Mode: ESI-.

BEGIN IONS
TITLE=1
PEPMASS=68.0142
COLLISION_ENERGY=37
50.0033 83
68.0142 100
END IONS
Likely formula C3H3NO ([M-H]-, ion C3H2NO-). Estimated probability 0.89. Observed at 934 s.
Annotated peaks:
68.0142 C3H2NO- (precursor)
50.0033 C3N- (loss of H2O)

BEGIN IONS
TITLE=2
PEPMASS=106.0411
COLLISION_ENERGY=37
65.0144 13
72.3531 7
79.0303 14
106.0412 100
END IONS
Likely formula C5H5N3 ([M-H]-, ion C5H4N3-). Estimated probability 0.99. Observed at 932 s.
Annotated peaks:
106.0412 C5H4N3- (precursor)
79.0303 C4H3N2- (loss of HCN)
65.0144 C3HN2- (loss of C2H3N)

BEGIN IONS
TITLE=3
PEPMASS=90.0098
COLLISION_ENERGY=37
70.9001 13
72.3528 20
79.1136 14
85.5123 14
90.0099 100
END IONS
Ion formula C4N3-; adduct and structure open. This ion alone may not settle the call. Observed at 936 s.

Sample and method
Organism: Mus musculus
MS platform: Thermo Q Exactive Plus Orbitrap
Sample: treatment: 5 mM glutamine resupply after glutamine-free medium; material: primary hepatocytes; time: 60 min after glutamine; genotype: GLS2 knockout; chromatography: Other; HILICpak VT50 2D column (150 mm x 2.0 mm, 5 µm particle size, Shodex, Japan)
Title: GLS2KO vs WT mouse hepatocytes
Accession: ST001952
